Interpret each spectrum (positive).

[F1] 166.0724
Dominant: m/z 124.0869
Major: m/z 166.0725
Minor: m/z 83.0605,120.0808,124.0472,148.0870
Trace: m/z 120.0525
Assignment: Likely formula C6H7N5O ([M+H]+, ion C6H8N5O+). Much of the strong signal is not assigned to this ion. Energy setting: 30.

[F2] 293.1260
Dominant: m/z 176.0916,293.1265 [precursor]
Major: m/z 91.0542 [C7H7+],160.0368 [C7H7NNaO2+ (loss of C9H11N)],249.1360 [C15H18N2Na+ (loss of CO2)]
Minor: m/z 134.0964 [C9H12N+ (loss of C7H6NNaO2)],226.8493
Trace: m/z 84.0809 [C5H10N+],142.0627 [C8H9NNa+ (loss of C8H9NO2)],161.0710,176.0405,226.8541
Assignment: Likely formula C16H18N2O2 ([M+Na]+, ion C16H18N2NaO2+). Another ion of the same compound would help confirm this. (p = 0.74). Energy setting: 30.

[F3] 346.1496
Dominant: m/z 139.0390 [C7H7O3+]
Major: m/z 346.1498 [precursor]
Minor: m/z 226.8488
Trace: m/z 226.8431
Assignment: Tentative composition C15H24NO8+. (p = 0.51). Energy setting: 30.

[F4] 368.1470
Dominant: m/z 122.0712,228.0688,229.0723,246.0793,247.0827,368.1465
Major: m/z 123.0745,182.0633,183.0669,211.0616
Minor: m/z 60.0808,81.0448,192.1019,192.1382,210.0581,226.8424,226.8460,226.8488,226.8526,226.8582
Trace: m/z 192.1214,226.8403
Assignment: Small ions: 122.0712 C6H8N3+, 81.0448 C4H5N2+, 60.0808 C3H10N+. No confident formula. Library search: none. Energy setting: 30.

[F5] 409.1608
Dominant: m/z 186.0913 [C12H12NO+],204.1018 [C12H14NO2+],409.1601 [precursor]
Major: m/z 85.0284 [C4H5O2+],216.1017 [C13H14NO2+ (loss of C6H11NO6)],380.1341 [C18H22NO8+ (loss of CH3N)]
Minor: m/z 174.0913 [C11H12NO+],188.1070 [C12H14NO+],226.8458,226.8504,231.1128 [C13H15N2O2+ (loss of C6H10O6)],233.1295,233.1644 [C14H21N2O+ (loss of C5H4O7)],322.1840,378.2218
Trace: m/z 73.0285 [C3H5O2+],86.0318,113.0233,125.0959,187.1227 [C12H15N2+],188.1261,189.0784,190.0859 [C11H12NO2+],226.8548,227.1276 [C12H19O4+ (loss of C7H6N2O4)],232.1161,257.0443,321.1809 [C17H25N2O4+ (loss of C2O4)],339.2103,364.2053,392.1338 [C19H22NO8+ (loss of NH3)]
Assignment: Tentative composition C19H25N2O8+. Another ion of the same compound would help confirm this. (p = 0.68). Energy setting: 30.

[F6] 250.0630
Dominant: m/z 233.0363 [C13H10ClO2+ (loss of NH3)],250.0627 [precursor]
Major: m/z 125.0153 [C7H6Cl+ (loss of C6H7NO2)],155.0728 [C11H9N+•],177.0102 [C10H6ClO+ (loss of C3H7NO)],190.0417 [C11H9ClN+ (loss of C2H4O2)],191.0258 [C11H8ClO+ (loss of C2H5NO)],232.1181
Minor: m/z 81.0336 [C5H5O+ (loss of C8H8ClNO)],98.0602 [C5H8NO+ (loss of C8H5ClO)],163.0307 [C10H8Cl+ (loss of C3H5NO2)],177.0464 [C11H10Cl+ (loss of C2H3NO2)],205.0416 [C12H10ClO+ (loss of CH3NO)],226.8417,226.8582
Assignment: Tentative composition C13H13ClNO2+. (p = 0.61). Energy setting: 30.

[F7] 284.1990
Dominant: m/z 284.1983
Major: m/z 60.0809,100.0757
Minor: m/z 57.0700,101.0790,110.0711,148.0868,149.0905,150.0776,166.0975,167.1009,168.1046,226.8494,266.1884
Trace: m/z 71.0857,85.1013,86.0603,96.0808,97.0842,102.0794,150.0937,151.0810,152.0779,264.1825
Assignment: Tentative composition C13H24N5O2+. What was isolated is the M+2 isotope of that ion. (p = 0.67). Energy setting: 30.

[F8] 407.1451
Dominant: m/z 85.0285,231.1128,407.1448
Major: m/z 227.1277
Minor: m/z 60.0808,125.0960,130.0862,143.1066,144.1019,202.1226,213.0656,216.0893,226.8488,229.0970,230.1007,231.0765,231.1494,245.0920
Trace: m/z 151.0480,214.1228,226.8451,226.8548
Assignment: Losses from the precursor: C6H10O5 to 245.0920, C6H8O6 to 231.1128. Small ions: 144.1019 C7H14NO2+, 143.1066 C8H15O2+, 130.0862 C6H12NO2+, 125.0960 C8H13O+, 85.0285 C4H5O2+, 60.0808 C3H10N+. Often a marker: 85.0285 (the acylcarnitine marker); isomers are possible. Ranked ion formulas (unconfirmed): C19H23N2O8+ (score 0.30, explains 86%). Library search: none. Energy setting: 30.
